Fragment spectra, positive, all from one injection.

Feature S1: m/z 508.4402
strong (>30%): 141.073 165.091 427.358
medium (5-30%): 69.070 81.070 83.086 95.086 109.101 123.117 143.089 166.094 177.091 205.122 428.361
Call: Small ions: 123.117 C9H15+, 109.101 C8H13+, 95.086 C7H11+, 83.086 C6H11+, 81.070 C6H9+, 69.070 C5H9+. Formula: undetermined. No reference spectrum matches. Retention 5.7 min.

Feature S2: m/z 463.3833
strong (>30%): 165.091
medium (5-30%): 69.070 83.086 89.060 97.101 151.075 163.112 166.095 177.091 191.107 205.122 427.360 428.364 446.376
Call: Small ions: 97.101 C7H13+, 89.060 C4H9O2+, 83.086 C6H11+, 69.070 C5H9+. Formula: undetermined. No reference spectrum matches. Retention 5.7 min.

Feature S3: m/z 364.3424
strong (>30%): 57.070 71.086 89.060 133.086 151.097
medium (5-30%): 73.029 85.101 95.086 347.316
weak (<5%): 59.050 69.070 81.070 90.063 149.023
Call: [M+NH4]+ of C20H42O4; a weak lead is 2-[2-(2-tetradecoxyethoxy)ethoxy]ethanol, CCCCCCCCCCCCCCOCCOCCOCCO or something close to it. Class: Organooxygen compounds. Retention 5.7 min.
Candidates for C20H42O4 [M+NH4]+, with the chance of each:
  2-[2-(2-tetradecoxyethoxy)ethoxy]ethanol, CCCCCCCCCCCCCCOCCOCCOCCO: 63%
  none of these: 37%
Fragment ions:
  57.070 = C4H9+
  71.086 = C5H11+
  73.029 = C3H5O2+
  85.101 = C6H13+
  95.086 = C7H11+
  151.097 = C6H15O4+
  347.316 = C20H43O4+ (NH3 lost)

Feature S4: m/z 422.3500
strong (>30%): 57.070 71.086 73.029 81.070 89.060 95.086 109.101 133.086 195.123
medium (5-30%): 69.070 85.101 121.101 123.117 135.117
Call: C22H48NO6+; most likely C22H44O6 as [M+NH4]+. No structure assigned. Class: Carboxylic acids and derivatives. Retention 5.7 min.
Candidates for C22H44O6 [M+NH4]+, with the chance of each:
  CCCCCCCCCCCCCOCCOCCOCCOCCOC=O (in silico): 20%
  none of these: 80%
Fragment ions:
  57.070 = C4H9+
  69.070 = C5H9+
  71.086 = C5H11+
  73.029 = C3H5O2+
  81.070 = C6H9+
  85.101 = C6H13+
  95.086 = C7H11+
  109.101 = C8H13+
  121.101 = C9H13+
  123.117 = C9H15+
  135.117 = C10H15+
  195.123 = C8H19O5+

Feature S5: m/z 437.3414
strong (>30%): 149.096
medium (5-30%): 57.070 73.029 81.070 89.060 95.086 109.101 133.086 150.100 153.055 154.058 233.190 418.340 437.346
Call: Ion formula probably C30H45O2+. Retention 5.7 min.
Fragment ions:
  57.070 = C4H9+
  73.029 = C3H5O2+
  81.070 = C6H9+
  95.086 = C7H11+
  109.101 = C8H13+
  149.096 = C10H13O+
  233.190 = C16H25O+
  437.346 = C30H45O2+ (precursor)

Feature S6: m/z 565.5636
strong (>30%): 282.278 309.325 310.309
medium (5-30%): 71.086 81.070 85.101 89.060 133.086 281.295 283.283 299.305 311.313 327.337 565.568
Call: Likely N-[2-(hexadecanoylamino)ethyl]octadecanamide, CCCCCCCCCCCCCCCCCC(=O)NCCNC(=O)CCCCCCCCCCCCCCC or a close isomer (C36H72N2O2, [M+H]+). Retention 5.7 min.
Candidates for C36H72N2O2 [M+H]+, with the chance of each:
  N-[2-(hexadecanoylamino)ethyl]octadecanamide, CCCCCCCCCCCCCCCCCC(=O)NCCNC(=O)CCCCCCCCCCCCCCC: 72%
  none of these: 28%
Fragment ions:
  71.086 = C5H11+
  81.070 = C6H9+
  85.101 = C6H13+
  281.295 = C18H37N2+
  282.278 = C18H36NO+
  299.305 = C18H39N2O+
  309.325 = C20H41N2+
  310.309 = C20H40NO+
  327.337 = C20H43N2O+
  565.568 = C36H73N2O2+ (precursor)

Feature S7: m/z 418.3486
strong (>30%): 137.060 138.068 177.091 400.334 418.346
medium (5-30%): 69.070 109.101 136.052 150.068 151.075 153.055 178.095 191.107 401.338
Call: Small ions: 109.101 C8H13+, 69.070 C5H9+. Formula: undetermined. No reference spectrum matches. Retention 5.7 min.

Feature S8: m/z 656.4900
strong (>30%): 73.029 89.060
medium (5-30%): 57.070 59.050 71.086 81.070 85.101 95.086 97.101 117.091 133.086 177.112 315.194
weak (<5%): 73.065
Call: C33H70NO11+; most likely C33H66O11 as [M+NH4]+. No structure assigned. A better scan would help confirm this. Retention 5.8 min.
Candidates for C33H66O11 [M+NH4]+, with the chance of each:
  CCCCCCCCCCCCCOCCOCCOCCOCCOCCOCCOCCOCCOCCC(=O)OC: 4%
  CCCCCCCCCCCCCOCCOCCOCCOCCOCCOCCOCCOCCOCCOC(C)=O: 4%
  CCCCCCCCCCOCCOCCOCCOCCOCCOCCOCCOCCOCCC(=O)OC(C)(C)C: 3%
  none of these: 89%
Fragment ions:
  57.070 = C4H9+
  59.050 = C3H7O+
  71.086 = C5H11+
  73.029 = C3H5O2+
  73.065 = C4H9O+
  81.070 = C6H9+
  85.101 = C6H13+
  89.060 = C4H9O2+
  95.086 = C7H11+
  97.101 = C7H13+
  117.091 = C6H13O2+
  133.086 = C6H13O3+
  177.112 = C8H17O4+
  315.194 = C20H27O3+

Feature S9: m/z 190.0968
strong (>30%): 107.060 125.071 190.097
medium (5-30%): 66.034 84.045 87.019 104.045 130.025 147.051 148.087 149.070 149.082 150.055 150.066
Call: C10H12N3O+; most likely C10H11N3O as [M+H]+. No structure assigned. A better scan would help confirm this. Retention 5.8 min.
Candidates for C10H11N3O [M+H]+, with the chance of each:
  Cc1cc(C)n2c(=O)cc(C)nc2n1 (in silico): 18%
  none of these: 82%
Fragment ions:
  66.034 = C4H4N+
  84.045 = C4H6NO+
  107.060 = C6H7N2+ (C4H5NO lost)
  125.071 = C6H9N2O+ (C4H3N lost)
  148.087 = C8H10N3+ (C2H2O lost)
  149.070 = C8H9N2O+ (C2H3N lost)
  150.066 = C7H8N3O+ (C3H4 lost)
  190.097 = C10H12N3O+ (precursor)

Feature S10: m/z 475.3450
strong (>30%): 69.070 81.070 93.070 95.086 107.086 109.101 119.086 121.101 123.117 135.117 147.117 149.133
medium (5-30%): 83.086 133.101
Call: Ion formula probably C29H47O5+. Retention 5.8 min.
Fragment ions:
  69.070 = C5H9+
  81.070 = C6H9+
  83.086 = C6H11+
  93.070 = C7H9+
  95.086 = C7H11+
  107.086 = C8H11+
  109.101 = C8H13+
  119.086 = C9H11+
  121.101 = C9H13+
  123.117 = C9H15+
  133.101 = C10H13+
  135.117 = C10H15+
  147.117 = C11H15+
  149.133 = C11H17+

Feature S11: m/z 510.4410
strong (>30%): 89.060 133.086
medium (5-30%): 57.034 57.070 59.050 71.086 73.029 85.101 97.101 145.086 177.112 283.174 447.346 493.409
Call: [M+NH4]+ of C27H56O7; a weak lead is CCCCCCCCCCCCCCCOCCOCCOCCOCCOCCOCCO or something close to it. Class: Organooxygen compounds. Retention 5.8 min.
Candidates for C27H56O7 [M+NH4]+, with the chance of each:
  CCCCCCCCCCCCCCCOCCOCCOCCOCCOCCOCCO: 63%
  none of these: 37%
Fragment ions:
  57.034 = C3H5O+
  57.070 = C4H9+
  59.050 = C3H7O+
  71.086 = C5H11+
  73.029 = C3H5O2+
  85.101 = C6H13+
  97.101 = C7H13+
  145.086 = C7H13O3+
  283.174 = C12H27O7+
  493.409 = C27H57O7+ (NH3 lost)

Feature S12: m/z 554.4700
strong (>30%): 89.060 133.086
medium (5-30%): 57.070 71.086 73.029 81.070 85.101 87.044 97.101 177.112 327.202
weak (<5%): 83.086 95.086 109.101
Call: Small ions: 97.101 C7H13+, 89.060 C4H9O2+, 87.044 C4H7O2+, 85.101 C6H13+, 81.070 C6H9+, 73.029 C3H5O2+, 71.086 C5H11+, 57.070 C4H9+. Formula: undetermined. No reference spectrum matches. Retention 5.8 min.

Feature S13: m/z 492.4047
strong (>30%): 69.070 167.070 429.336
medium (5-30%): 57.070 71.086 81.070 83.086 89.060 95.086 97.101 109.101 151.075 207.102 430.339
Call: C30H54NO4+; most likely C30H50O4 as [M+NH4]+. No structure assigned. Retention 5.8 min.
Fragment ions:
  57.070 = C4H9+
  69.070 = C5H9+
  71.086 = C5H11+
  81.070 = C6H9+
  83.086 = C6H11+
  95.086 = C7H11+
  97.101 = C7H13+
  109.101 = C8H13+
  151.075 = C9H11O2+
  167.070 = C9H11O3+
  207.102 = C12H15O3+
  429.336 = C28H45O3+ (C2H9NO lost)

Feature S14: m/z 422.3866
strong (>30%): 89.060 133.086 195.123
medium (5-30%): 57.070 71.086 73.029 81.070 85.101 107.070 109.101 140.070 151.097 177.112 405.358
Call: Ion formula probably C23H52NO5+. A better scan would help confirm this. Retention 5.8 min.
Candidates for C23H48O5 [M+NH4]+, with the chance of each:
  2-[2-[2-(2-pentadecoxyethoxy)ethoxy]ethoxy]ethanol, CCCCCCCCCCCCCCCOCCOCCOCCOCCO: 30%
  none of these: 70%
Fragment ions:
  57.070 = C4H9+
  71.086 = C5H11+
  73.029 = C3H5O2+
  81.070 = C6H9+
  85.101 = C6H13+
  107.070 = C4H11O3+
  109.101 = C8H13+
  151.097 = C6H15O4+
  195.123 = C8H19O5+
  405.358 = C23H49O5+ (NH3 lost)

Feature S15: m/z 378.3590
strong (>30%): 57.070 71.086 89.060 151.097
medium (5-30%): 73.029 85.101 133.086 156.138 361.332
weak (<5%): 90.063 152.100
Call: [M+NH4]+ of C21H44O4; a weak lead is 2-[2-(2-pentadecoxyethoxy)ethoxy]ethanol, CCCCCCCCCCCCCCCOCCOCCOCCO or something close to it. Class: Organooxygen compounds. Retention 5.8 min.
Candidates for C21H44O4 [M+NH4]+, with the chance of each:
  2-[2-(2-pentadecoxyethoxy)ethoxy]ethanol, CCCCCCCCCCCCCCCOCCOCCOCCO: 70%
  none of these: 30%
Fragment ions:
  57.070 = C4H9+
  71.086 = C5H11+
  73.029 = C3H5O2+
  85.101 = C6H13+
  151.097 = C6H15O4+
  156.138 = C9H18NO+
  361.332 = C21H45O4+ (NH3 lost)

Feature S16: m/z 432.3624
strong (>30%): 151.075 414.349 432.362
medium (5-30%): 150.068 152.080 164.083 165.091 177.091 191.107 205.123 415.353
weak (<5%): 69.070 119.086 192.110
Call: Tentative formulas, best first: C24H51NO3P+ (score 0.48, explains 83%). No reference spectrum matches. Retention 5.8 min.

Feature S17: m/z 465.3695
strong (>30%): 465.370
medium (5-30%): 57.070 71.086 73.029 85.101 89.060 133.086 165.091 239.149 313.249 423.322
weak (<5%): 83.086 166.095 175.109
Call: Ion formula probably C30H50NaO2+. Another ion of the same compound would help confirm this. Retention 5.8 min.
Fragment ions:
  57.070 = C4H9+
  71.086 = C5H11+
  73.029 = C3H5O2+
  83.086 = C6H11+
  85.101 = C6H13+
  165.091 = C10H13O2+
  175.109 = C10H16NaO+
  313.249 = C20H34NaO+
  423.322 = C27H44NaO2+ (C3H6 lost)
  465.370 = C30H50NaO2+ (precursor)

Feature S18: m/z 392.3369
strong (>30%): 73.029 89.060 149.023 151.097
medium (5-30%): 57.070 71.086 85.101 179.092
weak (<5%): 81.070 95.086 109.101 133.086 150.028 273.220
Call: C21H46NO5+; most likely C21H42O5 as [M+NH4]+. No structure assigned. Retention 5.8 min.
Candidates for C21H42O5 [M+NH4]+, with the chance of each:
  CCCCCCCCCCCCCCOCCOCCOCCOC=O (in silico): 19%
  none of these: 81%
Fragment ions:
  57.070 = C4H9+
  71.086 = C5H11+
  73.029 = C3H5O2+
  85.101 = C6H13+
  95.086 = C7H11+
  151.097 = C6H15O4+
  179.092 = C7H15O5+

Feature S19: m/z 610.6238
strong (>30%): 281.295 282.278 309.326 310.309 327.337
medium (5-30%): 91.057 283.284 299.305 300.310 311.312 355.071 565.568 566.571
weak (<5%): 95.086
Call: Ion formula probably C38H80N3O2+. Another ion of the same compound would help confirm this. Retention 5.9 min.
Fragment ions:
  95.086 = C7H11+
  281.295 = C18H37N2+
  282.278 = C18H36NO+
  299.305 = C18H39N2O+
  309.326 = C20H41N2+
  310.309 = C20H40NO+
  327.337 = C20H43N2O+
  565.568 = C36H73N2O2+ (C2H7N lost)

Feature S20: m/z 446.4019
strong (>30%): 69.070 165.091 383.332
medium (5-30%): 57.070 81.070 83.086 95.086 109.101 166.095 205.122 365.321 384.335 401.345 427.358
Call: Precursor loses C2H7N to 401.345. Small ions: 109.101 C8H13+, 95.086 C7H11+, 83.086 C6H11+, 81.070 C6H9+, 69.070 C5H9+, 57.070 C4H9+. Tentative formulas, best first: C29H52NO2+ (score 0.28, explains 81%). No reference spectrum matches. Retention 5.9 min.

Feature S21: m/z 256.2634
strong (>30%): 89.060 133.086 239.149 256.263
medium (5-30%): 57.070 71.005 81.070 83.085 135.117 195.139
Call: Ion formula probably C16H34NO+. A better scan would help confirm this. Much of the strong signal is not assigned to this ion. Retention 5.9 min.

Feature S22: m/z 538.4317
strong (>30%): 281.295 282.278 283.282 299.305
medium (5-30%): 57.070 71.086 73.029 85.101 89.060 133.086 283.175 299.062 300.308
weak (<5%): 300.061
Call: Ion formula probably C28H60NO8+. Retention 5.9 min.
Fragment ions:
  57.070 = C4H9+
  71.086 = C5H11+
  73.029 = C3H5O2+
  85.101 = C6H13+
  282.278 = C18H36NO+
  283.175 = C12H27O7+

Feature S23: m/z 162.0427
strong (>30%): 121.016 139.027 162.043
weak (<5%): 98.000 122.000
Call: Probably not a sample metabolite as such: calcium adduct ion, CaC2H10N4O2+. Retention 5.9 min.

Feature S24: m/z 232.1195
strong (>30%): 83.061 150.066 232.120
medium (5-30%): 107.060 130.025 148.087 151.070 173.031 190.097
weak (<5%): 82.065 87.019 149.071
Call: C11H14N5O+; most likely C11H13N5O as [M+H]+. No structure assigned. Retention 5.9 min.
Fragment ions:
  83.061 = C4H7N2+
  107.060 = C6H7N2+
  148.087 = C8H10N3+ (C3H4N2O lost)
  149.071 = C8H9N2O+ (C3H5N3 lost)
  150.066 = C7H8N3O+ (C4H6N2 lost)
  190.097 = C10H12N3O+ (CH2N2 lost)
  232.120 = C11H14N5O+ (precursor)

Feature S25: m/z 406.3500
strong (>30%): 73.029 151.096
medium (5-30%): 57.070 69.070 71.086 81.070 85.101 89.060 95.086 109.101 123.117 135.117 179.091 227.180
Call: Ion formula probably C22H48NO5+. A better scan would help confirm this. Retention 5.9 min.
Candidates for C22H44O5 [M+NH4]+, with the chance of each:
  CCCCCCCCCCCCCCCOCCOCCOCCOC=O (in silico): 10%
  none of these: 90%
Fragment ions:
  57.070 = C4H9+
  69.070 = C5H9+
  71.086 = C5H11+
  73.029 = C3H5O2+
  81.070 = C6H9+
  85.101 = C6H13+
  95.086 = C7H11+
  109.101 = C8H13+
  123.117 = C9H15+
  135.117 = C10H15+
  151.096 = C6H15O4+
  179.091 = C7H15O5+

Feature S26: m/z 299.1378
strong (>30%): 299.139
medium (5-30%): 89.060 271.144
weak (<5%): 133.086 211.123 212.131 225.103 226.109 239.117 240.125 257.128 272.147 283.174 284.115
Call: C17H19N2O3+; most likely C17H18N2O3 as [M+H]+. No structure assigned. Retention 5.9 min.
Fragment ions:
  211.123 = C14H15N2+ (C3H4O3 lost)
  212.131 = C14H16N2+•
  225.103 = C14H13N2O+ (C3H6O2 lost)
  226.109 = C14H14N2O+•
  239.117 = C15H15N2O+ (C2H4O2 lost)
  240.125 = C15H16N2O+•
  257.128 = C15H17N2O2+ (C2H2O lost)
  271.144 = C16H19N2O2+ (CO lost)
  284.115 = C16H16N2O3+•
  299.139 = C17H19N2O3+ (precursor)

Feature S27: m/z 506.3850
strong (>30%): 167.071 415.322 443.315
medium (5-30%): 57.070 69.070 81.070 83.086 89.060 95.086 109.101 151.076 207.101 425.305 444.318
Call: Ion formula probably C30H52NO5+. Retention 6.0 min.
Fragment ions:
  57.070 = C4H9+
  69.070 = C5H9+
  81.070 = C6H9+
  83.086 = C6H11+
  95.086 = C7H11+
  109.101 = C8H13+
  151.076 = C9H11O2+
  167.071 = C9H11O3+
  207.101 = C12H15O3+
  415.322 = C27H43O3+ (C3H9NO2 lost)
  425.305 = C28H41O3+ (C2H11NO2 lost)
  443.315 = C28H43O4+ (C2H9NO lost)

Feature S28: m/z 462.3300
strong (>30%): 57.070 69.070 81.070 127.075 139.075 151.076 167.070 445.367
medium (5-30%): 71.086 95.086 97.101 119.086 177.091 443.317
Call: Ion formula probably C28H45O5+. The selected precursor is its M+1 isotope peak. Retention 6.0 min.

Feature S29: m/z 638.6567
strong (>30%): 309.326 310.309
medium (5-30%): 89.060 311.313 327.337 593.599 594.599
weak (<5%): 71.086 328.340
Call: Precursor loses C2H7N to 593.599. Small ions: 89.060 C4H9O2+. Tentative formulas, best first: C40H84N3O2+ (score 0.09, explains 71%). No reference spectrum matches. Retention 6.0 min.

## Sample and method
Organism: Rattus norvegicus
Mass spectrometer: Q Exactive
Material: feces
Title: ONR RatStudy
Tags: Sleep Deprivation
Repository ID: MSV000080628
